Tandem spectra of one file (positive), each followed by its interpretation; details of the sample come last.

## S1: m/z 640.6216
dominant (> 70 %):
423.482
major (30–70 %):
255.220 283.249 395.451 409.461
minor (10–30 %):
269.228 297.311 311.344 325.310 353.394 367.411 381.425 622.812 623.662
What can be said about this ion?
Tentative composition C40H82NO4+. tR 4142 s.

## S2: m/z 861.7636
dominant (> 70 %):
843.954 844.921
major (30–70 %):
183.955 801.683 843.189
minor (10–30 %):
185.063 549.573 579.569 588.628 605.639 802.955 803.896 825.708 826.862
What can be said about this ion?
Tentative composition C53H101N2O6+. This ion alone may not settle the call. tR 4188 s.

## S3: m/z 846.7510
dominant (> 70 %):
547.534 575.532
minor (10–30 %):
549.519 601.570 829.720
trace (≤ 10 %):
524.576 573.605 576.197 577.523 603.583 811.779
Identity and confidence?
Composition C53H100NO6+; not identified further. A better scan would help confirm this. tR 4181 s.

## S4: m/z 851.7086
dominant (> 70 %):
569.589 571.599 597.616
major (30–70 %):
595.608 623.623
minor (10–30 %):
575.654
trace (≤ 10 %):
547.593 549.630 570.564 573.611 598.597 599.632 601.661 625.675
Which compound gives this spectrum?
Composition C53H96NaO6+; not identified further. A better scan would help confirm this. tR 4192 s.

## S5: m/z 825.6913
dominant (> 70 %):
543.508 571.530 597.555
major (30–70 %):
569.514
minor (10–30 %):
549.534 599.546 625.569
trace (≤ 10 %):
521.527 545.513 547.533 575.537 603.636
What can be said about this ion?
Composition C51H94NaO6+; not identified further. A better scan would help confirm this. tR 4182 s.

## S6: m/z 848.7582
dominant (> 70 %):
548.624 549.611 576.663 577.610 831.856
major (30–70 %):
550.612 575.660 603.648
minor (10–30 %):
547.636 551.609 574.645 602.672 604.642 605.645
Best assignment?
Composition C53H100NO6+; not identified further. What was isolated is the M+2 isotope of that ion. tR 4186 s.

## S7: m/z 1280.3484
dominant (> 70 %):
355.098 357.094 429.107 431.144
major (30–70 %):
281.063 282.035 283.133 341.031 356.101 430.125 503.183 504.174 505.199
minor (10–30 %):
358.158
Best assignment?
Reads as siloxane background ion. A better scan would help confirm this. tR 4197 s.

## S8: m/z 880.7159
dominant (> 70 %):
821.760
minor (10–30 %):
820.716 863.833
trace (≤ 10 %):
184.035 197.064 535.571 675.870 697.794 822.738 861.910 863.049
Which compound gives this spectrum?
Tentative composition C52H99NO7P+. A better scan would help confirm this. Some main peaks are unassigned, so the spectrum may be mixed. tR 4155 s.

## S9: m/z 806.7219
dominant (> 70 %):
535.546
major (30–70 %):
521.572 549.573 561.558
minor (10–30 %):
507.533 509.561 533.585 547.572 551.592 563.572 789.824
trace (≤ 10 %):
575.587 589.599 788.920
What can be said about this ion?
Tentative composition C50H96NO6+. tR 4159 s.

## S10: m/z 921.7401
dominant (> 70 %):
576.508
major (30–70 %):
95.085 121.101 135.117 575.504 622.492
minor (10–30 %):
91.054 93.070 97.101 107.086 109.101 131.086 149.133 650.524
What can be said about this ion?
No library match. Formula: undetermined. By mass alone: 149.133 C11H17+, 135.117 C10H15+, 131.086 C10H11+, 121.101 C9H13+, 109.101 C8H13+, 107.086 C8H11+, 97.101 C7H13+, 95.085 C7H11+, 93.070 C7H9+, 91.054 C7H7+. Often a marker: 91.054 (benzyl or tropylium); isomers are possible. tR 4161 s.

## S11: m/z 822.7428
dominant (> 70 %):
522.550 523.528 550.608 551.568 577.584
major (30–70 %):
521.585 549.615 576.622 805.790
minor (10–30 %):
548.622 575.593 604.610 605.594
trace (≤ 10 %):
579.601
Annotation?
Tentative composition C51H98NO6+. What was isolated is the M+2 isotope of that ion. tR 4177 s.

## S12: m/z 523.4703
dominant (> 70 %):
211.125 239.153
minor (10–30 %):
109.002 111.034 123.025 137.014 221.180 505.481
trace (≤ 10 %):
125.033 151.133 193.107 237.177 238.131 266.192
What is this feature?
Composition C33H63O4+; not identified further. A better scan would help confirm this. tR 4174 s.

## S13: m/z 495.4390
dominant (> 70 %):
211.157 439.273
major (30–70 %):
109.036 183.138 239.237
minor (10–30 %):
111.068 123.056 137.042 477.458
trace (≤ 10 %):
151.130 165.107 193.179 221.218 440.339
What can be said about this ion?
Composition C31H59O4+; not identified further. A better scan would help confirm this. Some main peaks are unassigned, so the spectrum may be mixed. tR 4178 s.

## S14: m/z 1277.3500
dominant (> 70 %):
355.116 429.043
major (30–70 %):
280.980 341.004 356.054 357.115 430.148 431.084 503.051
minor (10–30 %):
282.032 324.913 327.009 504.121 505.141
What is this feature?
Reads as siloxane background ion. A better scan would help confirm this. tR 4196 s.

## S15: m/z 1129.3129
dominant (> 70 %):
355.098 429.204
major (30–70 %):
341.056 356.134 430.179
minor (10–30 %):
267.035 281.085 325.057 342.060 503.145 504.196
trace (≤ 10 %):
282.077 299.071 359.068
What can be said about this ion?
Reads as siloxane background ion. A better scan would help confirm this. tR 4132 s.

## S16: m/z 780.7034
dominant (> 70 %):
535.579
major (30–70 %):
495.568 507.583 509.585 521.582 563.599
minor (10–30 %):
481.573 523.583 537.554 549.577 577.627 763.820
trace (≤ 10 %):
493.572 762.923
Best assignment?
Composition C48H94NO6+; not identified further. A better scan would help confirm this. tR 4147 s.

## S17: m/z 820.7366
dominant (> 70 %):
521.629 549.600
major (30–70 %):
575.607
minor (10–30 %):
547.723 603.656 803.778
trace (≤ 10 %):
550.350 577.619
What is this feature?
Tentative composition C51H98NO6+. A better scan would help confirm this. tR 4173 s.

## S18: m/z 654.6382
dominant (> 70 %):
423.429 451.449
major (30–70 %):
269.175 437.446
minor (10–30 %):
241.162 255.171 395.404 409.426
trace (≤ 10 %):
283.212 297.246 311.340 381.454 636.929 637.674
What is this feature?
Tentative composition C41H84NO4+. tR 4180 s.

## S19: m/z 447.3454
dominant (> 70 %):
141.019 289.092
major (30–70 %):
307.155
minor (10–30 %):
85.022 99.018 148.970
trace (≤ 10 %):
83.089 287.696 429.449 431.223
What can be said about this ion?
Tentative composition C28H47O4+. A better scan would help confirm this. Some main peaks are unassigned, so the spectrum may be mixed. tR 4183 s.

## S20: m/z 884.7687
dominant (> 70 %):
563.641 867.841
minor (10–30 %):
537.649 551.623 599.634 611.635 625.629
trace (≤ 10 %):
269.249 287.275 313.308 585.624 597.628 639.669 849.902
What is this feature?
Tentative composition C56H102NO6+. A better scan would help confirm this. tR 4206 s.

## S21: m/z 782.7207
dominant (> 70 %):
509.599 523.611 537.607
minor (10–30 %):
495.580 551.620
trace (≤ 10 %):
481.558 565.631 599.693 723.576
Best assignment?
Composition C48H96NO6+; not identified further. tR 4201 s.

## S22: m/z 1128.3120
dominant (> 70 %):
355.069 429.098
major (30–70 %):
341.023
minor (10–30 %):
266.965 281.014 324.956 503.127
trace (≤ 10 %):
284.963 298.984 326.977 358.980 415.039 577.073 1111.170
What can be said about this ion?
Reads as siloxane background ion. A better scan would help confirm this. tR 4132 s.

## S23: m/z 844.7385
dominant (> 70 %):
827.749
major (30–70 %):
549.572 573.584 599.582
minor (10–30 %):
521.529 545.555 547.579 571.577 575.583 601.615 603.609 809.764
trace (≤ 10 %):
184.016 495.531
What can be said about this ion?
Tentative composition C53H98NO6+. A better scan would help confirm this. tR 4153 s.

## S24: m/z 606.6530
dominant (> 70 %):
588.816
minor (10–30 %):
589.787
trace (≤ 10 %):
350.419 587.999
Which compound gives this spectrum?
Reads as inorganic or metal-containing ion. tR 4195 s.

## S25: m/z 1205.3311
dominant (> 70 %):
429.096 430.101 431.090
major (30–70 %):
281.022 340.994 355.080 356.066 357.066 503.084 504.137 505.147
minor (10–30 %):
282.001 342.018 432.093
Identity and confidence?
Reads as siloxane background ion. A better scan would help confirm this. tR 4165 s.

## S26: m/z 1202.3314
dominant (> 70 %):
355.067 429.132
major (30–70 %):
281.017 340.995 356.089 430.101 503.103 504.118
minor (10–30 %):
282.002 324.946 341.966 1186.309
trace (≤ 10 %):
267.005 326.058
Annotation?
Reads as siloxane background ion. A better scan would help confirm this. tR 4164 s.

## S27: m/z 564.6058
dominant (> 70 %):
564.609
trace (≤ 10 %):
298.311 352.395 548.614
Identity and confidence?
Composition C38H78NO+; not identified further. tR 4148 s.
Fragment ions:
298.311 C19H40NO+
352.395 C24H50N+
564.609 precursor

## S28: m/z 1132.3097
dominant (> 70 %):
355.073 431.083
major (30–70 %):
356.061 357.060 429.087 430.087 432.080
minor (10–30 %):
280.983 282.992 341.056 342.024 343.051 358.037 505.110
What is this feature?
Reads as siloxane background ion. A better scan would help confirm this. tR 4133 s.

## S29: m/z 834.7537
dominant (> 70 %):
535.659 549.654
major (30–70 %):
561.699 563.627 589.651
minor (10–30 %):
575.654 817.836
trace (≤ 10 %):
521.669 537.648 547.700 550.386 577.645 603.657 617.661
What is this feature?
Tentative composition C52H100NO6+. A better scan would help confirm this. tR 4202 s.

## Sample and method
Species: Homo sapiens
Mass spectrometer: LTQ Orbitrap Velos
Sample metadata: treatment: MERS-CoV delta4b mutant infection; material: Calu-3 2B4 cells; method: lipidomics, positive mode; time: 12 hours
Project: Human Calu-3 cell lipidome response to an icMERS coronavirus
